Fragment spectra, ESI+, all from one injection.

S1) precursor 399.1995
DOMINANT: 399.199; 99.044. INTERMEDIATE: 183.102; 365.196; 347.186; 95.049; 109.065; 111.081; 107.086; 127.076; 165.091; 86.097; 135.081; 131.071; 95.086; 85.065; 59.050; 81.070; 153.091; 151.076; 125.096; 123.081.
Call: By mass alone: 165.091 C10H13O2+, 153.091 C9H13O2+, 151.076 C9H11O2+, 135.081 C9H11O+, 131.071 C6H11O3+, 127.076 C7H11O2+, 125.096 C8H13O+, 123.081 C8H11O+, 111.081 C7H11O+, 109.065 C7H9O+, 107.086 C8H11+, 99.044 C5H7O2+, 95.086 C7H11+, 95.049 C6H7O+, 86.097 C5H12N+, 85.065 C5H9O+, 81.070 C6H9+, 59.050 C3H7O+. No confident formula. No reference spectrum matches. Elutes at 211 s.

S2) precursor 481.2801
DOMINANT: 107.049 [C7H7O+]; 283.169; 315.232 [C21H31O2+]; 189.128 [C13H17O+]. INTERMEDIATE: 187.148 [C14H19+]; 284.173; 375.253 [C23H35O4+]; 95.086 [C7H11+]; 108.053; 309.185; 161.133 [C12H17+]; 243.138 [C16H19O2+]; 327.196; 339.232 [C23H31O2+]; 213.128 [C15H17O+]; 369.206 [C23H29O4+]; 109.101 [C8H13+]; 145.101 [C11H13+]; 159.117 [C12H15+]; 171.117 [C13H15+]; 351.196 [C23H27O3+]; 367.227 [C24H31O3+].
Call: Ion C26H41O8+, likely [M+H]+ of C26H40O8; structure open. Elutes at 209 s.

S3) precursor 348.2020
DOMINANT: 313.165 [C16H25O6+]; 189.113 [C9H17O4+]; 295.154 [C16H23O5+]; 125.096 [C8H13O+]; 125.060 [C7H9O2+]; 171.102 [C9H15O3+]; 97.102 [C7H13+]; 97.066 [C6H9O+]. INTERMEDIATE: 314.168; 143.071 [C7H11O3+]; 277.144 [C16H21O4+]; 296.157; 153.091 [C9H13O2+]; 107.086 [C8H11+]; 81.071 [C6H9+]; 135.081 [C9H11O+]; 83.086 [C6H11+]; 190.116; 107.050 [C7H7O+]; 111.081 [C7H11O+]; 259.133 [C16H19O3+]; 157.086 [C8H13O3+].
Call: Best ion formula, uncertain: C16H30NO7+. Elutes at 208 s.

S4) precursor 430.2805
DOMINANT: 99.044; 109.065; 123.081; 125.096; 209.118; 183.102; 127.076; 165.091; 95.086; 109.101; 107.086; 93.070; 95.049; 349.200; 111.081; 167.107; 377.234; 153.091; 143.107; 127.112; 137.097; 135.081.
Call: Candidate ion formulas, none certain: C22H40NO7+, score 0.87. Under C22H40NO7+: fragments: 377.234 C22H33O5+, 209.118 C12H17O3+, 183.102 C10H15O3+, 167.107 C10H15O2+, 165.091 C10H13O2+, 153.091 C9H13O2+, 143.107 C8H15O2+, 137.097 C9H13O+, 135.081 C9H11O+, 127.112 C8H15O+, 127.076 C7H11O2+, 125.096 C8H13O+, 123.081 C8H11O+, 111.081 C7H11O+, 109.101 C8H13+, 109.065 C7H9O+, 107.086 C8H11+, 99.044 C5H7O2+, 95.086 C7H11+, 95.049 C6H7O+, 93.070 C7H9+. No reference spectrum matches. Elutes at 210 s.

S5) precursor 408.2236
DOMINANT: 213.113 [C11H17O4+]; 245.139 [C12H21O5+]; 373.186 [C18H29O8+]; 227.128 [C12H19O4+]; 143.071 [C7H11O3+]; 199.097 [C10H15O4+]; 231.123 [C11H19O5+]; 83.086 [C6H11+]; 125.096 [C8H13O+]; 217.107 [C10H17O5+]; 175.097 [C8H15O4+]; 203.092 [C9H15O5+]; 189.113 [C9H17O4+]; 157.086 [C8H13O3+]. INTERMEDIATE: 111.081 [C7H11O+]; 374.189; 97.101 [C7H13+]; 69.070 [C5H9+]; 125.060 [C7H9O2+]; 214.116; 171.102 [C9H15O3+]; 111.044 [C6H7O2+].
Call: Best ion formula, uncertain: C18H34NO9+. Elutes at 208 s.

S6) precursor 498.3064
DOMINANT: 315.232 [C21H31O2+]; 187.148 [C14H19+]; 375.253 [C23H35O4+]; 161.133 [C12H17+]; 145.101 [C11H13+]; 243.138 [C16H19O2+]; 95.086 [C7H11+]; 327.195; 369.206 [C23H29O4+]; 309.185; 159.117 [C12H15+]; 173.133 [C13H17+]; 339.232 [C23H31O2+]; 233.154 [C15H21O2+]; 385.237 [C24H33O4+]; 109.101 [C8H13+]; 387.217 [C23H31O5+]; 171.117 [C13H15+]; 316.235; 227.143 [C16H19O+]; 445.258 [C26H37O6+]; 137.096 [C9H13O+].
Call: Ion C26H44NO8+, likely [M+NH4]+ of C26H40O8; structure open. Elutes at 209 s.

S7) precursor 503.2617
DOMINANT: 503.262 [precursor]; 345.145; 361.140; 99.044 [C5H7O2+]; 333.145; 149.096 [C10H13O+]; 180.102; 346.149; 125.096 [C8H13O+]. INTERMEDIATE: 109.065 [C7H9O+]; 97.065 [C6H9O+]; 109.101 [C8H13+]; 123.081 [C8H11O+]; 183.102 [C10H15O3+]; 126.092; 138.092; 331.129; 165.091 [C10H13O2+]; 95.049 [C6H7O+]; 95.086 [C7H11+]; 101.060 [C5H9O2+]; 93.070 [C7H9+].
Call: Ion C26H40NaO8+, likely [M+Na]+ of C26H40O8; structure open. This ion alone may not settle the call. Elutes at 210 s.

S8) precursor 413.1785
DOMINANT: 413.178 [precursor]. INTERMEDIATE: 211.133 [C12H19O3+]; 125.096 [C8H13O+]; 99.044 [C5H7O2+]; 209.118 [C12H17O3+]; 127.076 [C7H11O2+]; 153.091 [C9H13O2+]; 123.081 [C8H11O+]; 109.065 [C7H9O+]; 267.120 [C12H20NaO5+]; 149.096 [C10H13O+]; 95.086 [C7H11+]; 361.202; 183.102 [C10H15O3+]; 109.101 [C8H13+]; 135.081 [C9H11O+]; 81.070 [C6H9+]; 151.112 [C10H15O+]; 97.065 [C6H9O+]; 133.101 [C10H13+]; 137.096 [C9H13O+]; 107.086 [C8H11+].
Call: Best ion formula, uncertain: C18H30NaO9+. Elutes at 209 s.
